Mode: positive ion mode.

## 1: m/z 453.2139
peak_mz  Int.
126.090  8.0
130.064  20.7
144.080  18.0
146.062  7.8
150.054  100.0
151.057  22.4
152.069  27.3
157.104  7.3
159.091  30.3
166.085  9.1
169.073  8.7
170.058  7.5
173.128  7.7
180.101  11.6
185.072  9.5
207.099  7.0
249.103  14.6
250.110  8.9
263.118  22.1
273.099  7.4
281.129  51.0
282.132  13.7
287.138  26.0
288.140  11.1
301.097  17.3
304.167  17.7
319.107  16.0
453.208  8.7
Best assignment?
Ion C24H29N4O5+, likely [M+H]+ of C24H28N4O5; structure open. Retention 252 s.
Peak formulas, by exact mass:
- 126.090 C7H12NO+
- 130.064 C9H8N+
- 144.080 C10H10N+
- 150.054 C8H8NO2+
- 159.091 C10H11N2+
- 166.085 C9H12NO2+
- 173.128 C8H17N2O2+
- 180.101 C10H14NO2+
- 185.072 C11H9N2O+
- 249.103 C16H13N2O+
- 263.118 C17H15N2O+
- 281.129 C17H17N2O2+
- 287.138 C16H19N2O3+
- 453.208 C24H29N4O5+ precursor

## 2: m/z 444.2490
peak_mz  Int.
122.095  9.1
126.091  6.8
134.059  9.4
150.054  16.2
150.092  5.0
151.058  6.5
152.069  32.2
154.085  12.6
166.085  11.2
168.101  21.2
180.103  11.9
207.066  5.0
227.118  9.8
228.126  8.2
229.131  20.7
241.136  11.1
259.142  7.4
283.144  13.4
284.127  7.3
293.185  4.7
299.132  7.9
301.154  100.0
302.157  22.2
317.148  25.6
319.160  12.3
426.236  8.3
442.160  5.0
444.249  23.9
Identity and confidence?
Ion C24H34N3O5+, likely [M+H]+ of C24H33N3O5; structure open. Class: Tetrapyrroles and derivatives. Retention 278 s.
Peak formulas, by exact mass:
- 122.095 C8H12N+
- 126.091 C7H12NO+
- 134.059 C8H8NO+
- 150.054 C8H8NO2+
- 150.092 C9H12NO+
- 152.069 C8H10NO2+
- 154.085 C8H12NO2+
- 166.085 C9H12NO2+
- 168.101 C9H14NO2+
- 180.103 C10H14NO2+
- 207.066 C11H11O4+
- 227.118 C14H15N2O+
- 259.142 C15H19N2O2+
- 284.127 C17H18NO3+
- 293.185 C16H25N2O3+
- 301.154 C17H21N2O3+
- 317.148 C17H21N2O4+
- 426.236 C24H32N3O4+ (H2O lost)
- 444.249 C24H34N3O5+ precursor

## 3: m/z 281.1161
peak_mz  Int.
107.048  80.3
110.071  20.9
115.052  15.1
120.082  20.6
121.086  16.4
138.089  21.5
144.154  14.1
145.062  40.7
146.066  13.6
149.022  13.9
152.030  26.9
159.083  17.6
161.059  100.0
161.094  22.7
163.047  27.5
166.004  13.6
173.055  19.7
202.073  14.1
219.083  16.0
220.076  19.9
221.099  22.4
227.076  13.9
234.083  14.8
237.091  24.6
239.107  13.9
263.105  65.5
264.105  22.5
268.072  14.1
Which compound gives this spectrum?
Neutral losses: H2O to 263.105, C2H2O to 239.107. Retention 270 s.

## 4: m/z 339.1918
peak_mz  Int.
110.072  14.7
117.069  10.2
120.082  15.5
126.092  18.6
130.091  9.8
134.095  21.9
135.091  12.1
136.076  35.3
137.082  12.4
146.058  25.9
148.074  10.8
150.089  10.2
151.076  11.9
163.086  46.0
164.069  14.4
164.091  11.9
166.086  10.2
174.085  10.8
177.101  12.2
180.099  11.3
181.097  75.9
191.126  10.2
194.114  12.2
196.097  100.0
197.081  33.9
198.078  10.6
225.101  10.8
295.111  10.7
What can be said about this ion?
Ranked ion formulas (unconfirmed): C17H27N2O5+ (score 0.25, explains 100%). Retention 222 s.

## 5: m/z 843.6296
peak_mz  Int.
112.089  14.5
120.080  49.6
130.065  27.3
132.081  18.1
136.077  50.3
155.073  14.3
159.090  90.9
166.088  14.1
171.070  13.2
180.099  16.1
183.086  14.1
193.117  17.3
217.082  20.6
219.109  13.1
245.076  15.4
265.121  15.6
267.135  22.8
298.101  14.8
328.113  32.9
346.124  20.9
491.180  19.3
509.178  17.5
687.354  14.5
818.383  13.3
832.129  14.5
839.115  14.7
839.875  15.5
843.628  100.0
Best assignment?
Low-mass fragments fit 132.081 C9H10N+. Retention 273 s.

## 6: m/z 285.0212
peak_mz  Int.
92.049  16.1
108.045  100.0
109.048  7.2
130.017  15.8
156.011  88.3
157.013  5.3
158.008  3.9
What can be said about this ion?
Likely Sulfachloropyridazine, Nc1ccc(S(=O)(=O)Nc2ccc(Cl)nn2)cc1 (C10H9ClN4O2S, [M+H]+). Class: Benzene and substituted derivatives. Retention 217 s.
Possible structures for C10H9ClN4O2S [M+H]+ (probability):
- Sulfachloropyridazine, Nc1ccc(S(=O)(=O)Nc2ccc(Cl)nn2)cc1, p=89%
- Sulfaclozine, Nc1ccc(S(=O)(=O)Nc2cncc(Cl)n2)cc1, p=4%
- not listed, p=7%
Peak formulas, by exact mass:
- 92.049 C6H6N+
- 108.045 C6H6NO+
- 130.017 C4H5ClN3+
- 156.011 C6H6NO2S+

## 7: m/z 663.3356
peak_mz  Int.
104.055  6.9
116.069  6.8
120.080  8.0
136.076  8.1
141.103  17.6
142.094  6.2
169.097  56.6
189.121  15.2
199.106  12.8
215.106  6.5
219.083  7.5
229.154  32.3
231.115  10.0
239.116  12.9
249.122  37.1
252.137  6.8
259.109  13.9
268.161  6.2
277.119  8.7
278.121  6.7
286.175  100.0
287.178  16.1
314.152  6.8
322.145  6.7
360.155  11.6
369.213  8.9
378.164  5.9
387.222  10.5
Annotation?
Ion C31H47N6O10+, likely [M+H]+ of C31H46N6O10; structure open. Class: Polypeptides. Retention 230 s.
Possible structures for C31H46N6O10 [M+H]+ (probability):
- CC(NC(=O)C1CCCN1C(=O)C(NC(=O)C(Cc1ccccc1)NC(=O)C(N)CCC(=O)O)C(C)O)C(=O)NC(C(=O)O)C(C)C (in silico), p=19%
- not listed, p=81%
Peak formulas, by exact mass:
- 116.069 C5H10NO2+
- 120.080 C8H10N+
- 136.076 C8H10NO+
- 141.103 C7H13N2O+
- 169.097 C8H13N2O2+
- 229.154 C11H21N2O3+
- 249.122 C13H17N2O3+
- 268.161 C8H22N5O5+
- 278.121 C11H20NO7+
- 286.175 C13H24N3O4+
- 322.145 C20H20NO3+

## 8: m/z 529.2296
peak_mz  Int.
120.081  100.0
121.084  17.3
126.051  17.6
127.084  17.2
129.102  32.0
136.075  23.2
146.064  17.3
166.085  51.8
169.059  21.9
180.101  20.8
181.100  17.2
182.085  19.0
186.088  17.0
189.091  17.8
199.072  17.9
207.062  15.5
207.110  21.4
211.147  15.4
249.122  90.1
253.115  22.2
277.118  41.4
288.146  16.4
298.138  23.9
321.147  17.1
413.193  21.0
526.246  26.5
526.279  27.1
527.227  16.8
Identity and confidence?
Ion C26H33N4O8+, likely [M+H]+ of C26H32N4O8; structure open. Class: Polypeptides. A better scan would help confirm this. Retention 229 s.
Possible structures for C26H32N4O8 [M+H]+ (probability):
- NC(Cc1ccccc1)C(=O)NC(CCC(=O)O)C(=O)NC(CO)C(=O)NC(Cc1ccccc1)C(=O)O (in silico), p=19%
- not listed, p=81%
Peak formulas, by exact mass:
- 120.081 C8H10N+
- 127.084 C6H11N2O+
- 129.102 C6H13N2O+
- 136.075 C8H10NO+
- 169.059 C7H9N2O3+
- 180.101 C10H14NO2+
- 181.100 C14H13+
- 186.088 C7H12N3O3+
- 189.091 C12H13O2+
- 199.072 C8H11N2O4+
- 211.147 C16H19+
- 249.122 C13H17N2O3+
- 253.115 C7H17N4O6+
- 277.118 C14H17N2O4+
- 298.138 C13H20N3O5+

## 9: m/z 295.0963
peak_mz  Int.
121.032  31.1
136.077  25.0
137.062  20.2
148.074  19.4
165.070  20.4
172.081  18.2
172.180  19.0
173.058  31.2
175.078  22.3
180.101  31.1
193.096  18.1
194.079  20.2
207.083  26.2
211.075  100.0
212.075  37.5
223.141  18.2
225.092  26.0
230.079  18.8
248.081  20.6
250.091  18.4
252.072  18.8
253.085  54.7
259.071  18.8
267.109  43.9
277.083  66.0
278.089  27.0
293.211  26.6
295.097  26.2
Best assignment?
Best ion formula, uncertain: C18H15O4+. Some main peaks are unassigned, so the spectrum may be mixed. Retention 263 s.

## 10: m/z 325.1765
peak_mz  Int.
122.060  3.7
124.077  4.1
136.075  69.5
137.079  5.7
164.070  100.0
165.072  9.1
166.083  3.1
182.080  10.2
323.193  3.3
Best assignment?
Best ion formula, uncertain: C16H25N2O5+. The call may need more than this one scan. Retention 225 s.
Peak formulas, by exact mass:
- 124.077 C7H10NO+
- 136.075 C8H10NO+
- 164.070 C9H10NO2+
- 182.080 C9H12NO3+

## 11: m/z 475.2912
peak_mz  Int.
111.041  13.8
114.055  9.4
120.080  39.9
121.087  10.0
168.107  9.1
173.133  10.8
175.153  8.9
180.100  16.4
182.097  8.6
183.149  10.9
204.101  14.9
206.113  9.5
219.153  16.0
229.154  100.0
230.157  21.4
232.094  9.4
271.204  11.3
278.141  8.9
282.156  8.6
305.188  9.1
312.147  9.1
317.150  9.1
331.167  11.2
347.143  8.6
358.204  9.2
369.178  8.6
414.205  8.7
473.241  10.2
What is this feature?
Ion C25H39N4O5+, likely [M+H]+ of C25H38N4O5; structure open. A better scan would help confirm this. Retention 277 s.
Possible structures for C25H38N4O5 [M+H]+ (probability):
- CCC(C)C(NC(=O)C1CCCN1C(=O)C(Cc1ccccc1)NC(=O)C(N)C(C)C)C(=O)O (in silico), p=11%
- CC(C)CC(NC(=O)C1CCCN1C(=O)C(Cc1ccccc1)NC(=O)C(N)C(C)C)C(=O)O (in silico), p=4%
- not listed, p=85%
Peak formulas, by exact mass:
- 114.055 C5H8NO2+
- 120.080 C8H10N+
- 121.087 C5H13O3+
- 173.133 C13H17+
- 175.153 C7H19N4O+
- 182.097 C13H12N+
- 183.149 C10H19N2O+
- 204.101 C12H14NO2+
- 206.113 C7H16N3O4+
- 229.154 C11H21N2O3+
- 271.204 C19H27O+
- 278.141 C15H20NO4+

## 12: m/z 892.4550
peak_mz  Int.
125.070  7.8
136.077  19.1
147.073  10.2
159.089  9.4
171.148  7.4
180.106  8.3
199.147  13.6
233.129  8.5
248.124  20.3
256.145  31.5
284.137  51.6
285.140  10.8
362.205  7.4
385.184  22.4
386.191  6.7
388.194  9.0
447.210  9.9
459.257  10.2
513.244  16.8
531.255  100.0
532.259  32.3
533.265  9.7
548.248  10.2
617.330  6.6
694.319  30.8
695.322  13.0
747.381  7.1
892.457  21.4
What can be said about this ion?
[M+H]+ of C44H61N9O11; probably CC(C)C(N)C(=O)NC(C(=O)NC(Cc1ccc(O)cc1)C(=O)N1CCCC1C(=O)NC(Cc1c[nH]c2ccccc12)C(=O)NC(C(=O)NC(CCC(N)=O)C(=O)O)C(C)O)C(C)C or a near isomer. Class: Polypeptides. Retention 267 s.
Possible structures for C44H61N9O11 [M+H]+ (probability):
- CC(C)C(N)C(=O)NC(C(=O)NC(Cc1ccc(O)cc1)C(=O)N1CCCC1C(=O)NC(Cc1c[nH]c2ccccc12)C(=O)NC(C(=O)NC(CCC(N)=O)C(=O)O)C(C)O)C(C)C, p=75%
- not listed, p=25%
Peak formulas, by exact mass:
- 136.077 C8H10NO+
- 199.147 C15H19+
- 233.129 C13H17N2O2+
- 892.457 C44H62N9O11+ precursor

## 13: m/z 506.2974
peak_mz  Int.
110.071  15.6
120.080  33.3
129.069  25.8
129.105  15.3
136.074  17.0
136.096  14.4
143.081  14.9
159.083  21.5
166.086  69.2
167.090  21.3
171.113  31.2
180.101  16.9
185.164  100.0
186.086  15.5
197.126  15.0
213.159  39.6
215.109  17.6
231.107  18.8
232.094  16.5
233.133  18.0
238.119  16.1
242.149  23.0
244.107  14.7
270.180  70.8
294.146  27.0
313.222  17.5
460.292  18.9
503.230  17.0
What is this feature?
Best ion formula, uncertain: C25H40N5O6+. Retention 251 s.
Peak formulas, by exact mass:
- 110.071 C5H8N3+
- 120.080 C8H10N+
- 129.069 C10H9+
- 136.096 C5H14NO3+
- 143.081 C6H11N2O2+
- 166.086 C9H12NO2+
- 171.113 C8H15N2O2+
- 180.101 C10H14NO2+
- 185.164 C10H21N2O+
- 186.086 C7H12N3O3+
- 213.159 C11H21N2O2+
- 231.107 C8H15N4O4+
- 233.133 C18H17+
- 238.119 C11H16N3O3+
- 242.149 C11H20N3O3+
- 244.107 C13H14N3O2+
- 294.146 C14H20N3O4+
- 313.222 C15H29N4O3+
- 460.292 C24H38N5O4+ (CH2O2 lost)

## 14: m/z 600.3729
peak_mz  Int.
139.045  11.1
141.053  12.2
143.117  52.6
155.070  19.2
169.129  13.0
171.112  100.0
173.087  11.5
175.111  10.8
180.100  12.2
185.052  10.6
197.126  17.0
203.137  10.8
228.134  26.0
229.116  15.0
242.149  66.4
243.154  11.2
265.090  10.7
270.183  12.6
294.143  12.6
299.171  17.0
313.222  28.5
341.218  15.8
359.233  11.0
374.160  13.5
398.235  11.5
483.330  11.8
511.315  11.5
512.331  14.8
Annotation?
Ion C27H50N7O8+, likely [M+H]+ of C27H49N7O8; structure open. A better scan would help confirm this. Retention 247 s.
Peak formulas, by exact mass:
- 143.117 C7H15N2O+
- 155.070 C8H11O3+
- 171.112 C8H15N2O2+
- 175.111 C12H15O+
- 197.126 C5H17N4O4+
- 228.134 C10H18N3O3+
- 242.149 C11H20N3O3+
- 483.330 C23H43N6O5+
- 511.315 C25H43N4O7+ (C2H7N3O lost)

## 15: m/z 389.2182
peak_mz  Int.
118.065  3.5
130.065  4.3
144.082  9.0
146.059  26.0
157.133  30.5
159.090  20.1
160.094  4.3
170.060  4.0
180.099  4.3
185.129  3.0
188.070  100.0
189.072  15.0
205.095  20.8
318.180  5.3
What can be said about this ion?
Tentatively CC(C)CC(NC(=O)C(C)N)C(=O)NC(Cc1c[nH]c2ccccc12)C(=O)O or a related isomer (C20H28N4O4, [M+H]+). Class: Polypeptides. Retention 254 s.
Possible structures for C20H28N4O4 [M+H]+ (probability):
- CC(C)CC(NC(=O)C(C)N)C(=O)NC(Cc1c[nH]c2ccccc12)C(=O)O, p=31%
- CCC(C)C(NC(=O)C(C)N)C(=O)NC(Cc1c[nH]c2ccccc12)C(=O)O, p=4%
- not listed, p=65%
Peak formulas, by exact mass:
- 130.065 C9H8N+
- 144.082 C10H10N+
- 146.059 C9H8NO+
- 157.133 C8H17N2O+
- 159.090 C10H11N2+
- 180.099 C5H14N3O4+
- 188.070 C11H10NO2+
- 318.180 C17H24N3O3+ (C3H5NO lost)

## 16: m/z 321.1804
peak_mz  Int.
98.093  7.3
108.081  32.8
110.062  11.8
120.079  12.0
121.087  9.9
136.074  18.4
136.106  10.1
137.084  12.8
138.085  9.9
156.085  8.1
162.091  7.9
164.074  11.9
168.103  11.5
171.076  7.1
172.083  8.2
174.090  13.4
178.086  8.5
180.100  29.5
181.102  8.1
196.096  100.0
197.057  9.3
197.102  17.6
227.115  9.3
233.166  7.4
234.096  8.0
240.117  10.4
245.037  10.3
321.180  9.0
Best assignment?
Ranked ion formulas (unconfirmed): C17H25N2O4+ (score 0.27, explains 79%). Retention 259 s.

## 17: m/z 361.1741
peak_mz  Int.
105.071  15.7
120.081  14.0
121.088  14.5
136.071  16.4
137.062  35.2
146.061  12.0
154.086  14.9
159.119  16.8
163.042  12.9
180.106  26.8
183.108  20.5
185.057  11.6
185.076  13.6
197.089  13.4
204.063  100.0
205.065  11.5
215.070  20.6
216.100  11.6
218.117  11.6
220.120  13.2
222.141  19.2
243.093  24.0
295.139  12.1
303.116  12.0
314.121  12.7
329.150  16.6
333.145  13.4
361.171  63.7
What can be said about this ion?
Neutral losses: CH4O to 329.150. Retention 281 s.

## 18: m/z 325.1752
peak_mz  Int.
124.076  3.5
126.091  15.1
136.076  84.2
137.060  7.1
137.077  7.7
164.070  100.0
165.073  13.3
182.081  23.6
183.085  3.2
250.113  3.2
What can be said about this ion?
Best ion formula, uncertain: C16H25N2O5+. The call may need more than this one scan. Retention 228 s.
Peak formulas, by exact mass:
- 126.091 C7H12NO+
- 136.076 C8H10NO+
- 137.060 C8H9O2+
- 164.070 C9H10NO2+
- 182.081 C9H12NO3+

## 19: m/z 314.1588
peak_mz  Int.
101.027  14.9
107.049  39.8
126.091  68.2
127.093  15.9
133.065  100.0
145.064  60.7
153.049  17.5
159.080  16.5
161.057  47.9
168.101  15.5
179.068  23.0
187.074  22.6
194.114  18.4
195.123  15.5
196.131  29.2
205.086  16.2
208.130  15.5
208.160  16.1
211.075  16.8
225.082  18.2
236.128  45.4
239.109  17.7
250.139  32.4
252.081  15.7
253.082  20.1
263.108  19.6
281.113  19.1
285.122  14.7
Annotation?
Neutral losses: C6H10O4 to 168.101. Retention 270 s.

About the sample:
Organism or sample type: Homo sapiens
MS platform: maXis
Study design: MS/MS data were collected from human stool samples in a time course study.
Material: stool
Method: maXis instrument, MS/MS
Title: Human Stool Study from Human Stool
Repository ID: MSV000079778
